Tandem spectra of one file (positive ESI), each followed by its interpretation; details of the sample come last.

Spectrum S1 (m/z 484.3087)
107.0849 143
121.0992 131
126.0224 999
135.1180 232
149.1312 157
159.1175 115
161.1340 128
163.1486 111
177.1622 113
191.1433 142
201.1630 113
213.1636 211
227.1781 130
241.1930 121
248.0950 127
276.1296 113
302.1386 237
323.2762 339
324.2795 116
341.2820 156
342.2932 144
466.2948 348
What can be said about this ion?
Best ion formula, uncertain: C26H46NO5S+. This ion alone may not settle the call. It comes off at 5.2 min.

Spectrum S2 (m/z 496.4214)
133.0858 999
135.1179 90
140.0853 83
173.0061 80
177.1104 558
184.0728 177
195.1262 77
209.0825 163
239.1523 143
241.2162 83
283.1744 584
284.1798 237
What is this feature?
[M+NH4]+ of C26H54O7; a weak lead is 3,6,9,12,15,18-Hexaoxadotriacontan-1-ol, CCCCCCCCCCCCCCOCCOCCOCCOCCOCCOCCO or something close to it. Class: Organooxygen compounds. Confidence 0.50. It comes off at 7.1 min.
Candidates for C26H54O7 [M+NH4]+, with the chance of each: 3,6,9,12,15,18-Hexaoxadotriacontan-1-ol, CCCCCCCCCCCCCCOCCOCCOCCOCCOCCOCCO 43% | CCCCCCCCCCCCC(C)OCCOCCOCCOCCOCCOCCO (in silico) 7% | other 50%
Peaks: 135.1179 = C10H15+ | 241.2162 = C15H29O2+ | 283.1744 = C12H27O7+

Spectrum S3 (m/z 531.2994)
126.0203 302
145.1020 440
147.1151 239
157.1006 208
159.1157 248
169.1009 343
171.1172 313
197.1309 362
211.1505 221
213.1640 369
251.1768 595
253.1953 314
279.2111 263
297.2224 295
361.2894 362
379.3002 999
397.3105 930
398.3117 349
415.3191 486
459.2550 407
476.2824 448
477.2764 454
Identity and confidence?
Ion formula C27H47O8S+; adduct and structure open. It comes off at 4.4 min.

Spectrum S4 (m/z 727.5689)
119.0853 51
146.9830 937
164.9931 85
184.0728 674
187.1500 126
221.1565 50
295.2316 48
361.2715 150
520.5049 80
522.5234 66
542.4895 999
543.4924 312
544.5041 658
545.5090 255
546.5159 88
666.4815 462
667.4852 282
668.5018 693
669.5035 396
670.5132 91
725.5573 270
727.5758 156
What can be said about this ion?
Ion C39H81N2NaO6P+, likely [M+Na]+ of C39H81N2O6P; structure open. It comes off at 7.5 min.

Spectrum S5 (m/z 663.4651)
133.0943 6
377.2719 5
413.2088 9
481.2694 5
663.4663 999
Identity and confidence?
Best ion formula, uncertain: C33H68NaO11+. This ion alone may not settle the call. It comes off at 6.8 min.

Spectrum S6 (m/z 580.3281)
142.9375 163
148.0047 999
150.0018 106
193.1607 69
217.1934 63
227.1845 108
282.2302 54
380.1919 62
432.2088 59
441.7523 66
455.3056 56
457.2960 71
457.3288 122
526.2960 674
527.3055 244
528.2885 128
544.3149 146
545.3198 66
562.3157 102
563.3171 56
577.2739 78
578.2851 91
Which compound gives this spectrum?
Ion C29H51NNaO7S+, likely [M+Na]+ of C29H51NO7S; structure open. Class: Steroids and steroid derivatives. Confidence 0.83. It comes off at 4.8 min.
Candidates for C29H51NO7S [M+Na]+, with the chance of each: CC(CCCC(C)C1CCC2C3C(O)CC4CC(O)CCC4(C)C3CC(O)C12C)C(=O)NCCS(=O)(=O)O 10% | CC(CCCC(C)C1CCC2C3C(O)CC4CC(O)CC(O)C4(C)C3CCC12C)C(=O)NCCS(=O)(=O)O 4% | other 86%
Peaks: 148.0047 = C2H7NNaO3S+ | 457.3288 = C27H46NaO4+ (C2H5NO3S lost) | 527.3055 = C28H47O7S+ (CH4NNa lost) | 562.3157 = C29H49NNaO6S+ (H2O lost)

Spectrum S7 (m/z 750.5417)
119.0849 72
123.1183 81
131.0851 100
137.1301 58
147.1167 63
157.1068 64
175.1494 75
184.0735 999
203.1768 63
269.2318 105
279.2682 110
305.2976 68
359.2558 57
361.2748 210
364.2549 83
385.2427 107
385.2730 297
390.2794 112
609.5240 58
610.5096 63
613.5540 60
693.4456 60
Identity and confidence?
Best ion formula, uncertain: C43H77NO7P+. Class: Glycerophospholipids. Confidence 0.76. It comes off at 7.8 min.
Peaks: 119.0849 = C9H11+ | 131.0851 = C10H11+ | 147.1167 = C11H15+ | 184.0735 = C5H15NO4P+ | 279.2682 = C19H35O+ | 361.2748 = C23H37O3+ | 385.2730 = C25H37O3+ | 390.2794 = C27H36NO+ | 609.5240 = C41H69O3+ (C2H8NO4P lost) | 613.5540 = C41H73O3+ (C2H4NO4P lost)

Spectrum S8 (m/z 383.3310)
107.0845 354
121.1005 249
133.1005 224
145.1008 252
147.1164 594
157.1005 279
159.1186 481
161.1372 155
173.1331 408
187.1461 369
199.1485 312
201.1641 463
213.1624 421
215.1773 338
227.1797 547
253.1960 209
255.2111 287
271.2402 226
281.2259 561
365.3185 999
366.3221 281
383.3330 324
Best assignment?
Ion C27H43O+, likely [M+H-2H2O]+ of C27H46O3; structure open. Class: Steroids and steroid derivatives. Confidence 0.78. It comes off at 5.2 min.
Candidates for C27H46O3 [M+H-2H2O]+, with the chance of each: CC(C)=CCCC(C)C1CCC2C3C(O)CC4CC(O)CCC4(C)C3CC(O)C12C 11% | other 89%
Peaks: 121.1005 = C9H13+ | 133.1005 = C10H13+ | 145.1008 = C11H13+ | 147.1164 = C11H15+ | 157.1005 = C12H13+ | 173.1331 = C13H17+ | 199.1485 = C15H19+ (C12H24O lost) | 201.1641 = C15H21+ (C12H22O lost) | 227.1797 = C17H23+ (C10H20O lost) | 253.1960 = C19H25+ (C8H18O lost) | 255.2111 = C19H27+ (C8H16O lost) | 281.2259 = C21H29+ (C6H14O lost) | 383.3330 = C27H43O+ precursor

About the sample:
Listed for the study as a whole: Alouatta sara, Amazona leucocephala, apteryx mantelli, Arapaima gigas
MS platform: maXis
Material: gall bladder
Order: perciformes
Method: positive ESI, C18, maXis qTOF
Extract: methanol (100%)
Project: BileAcid - AnimalExtracts 88 positive
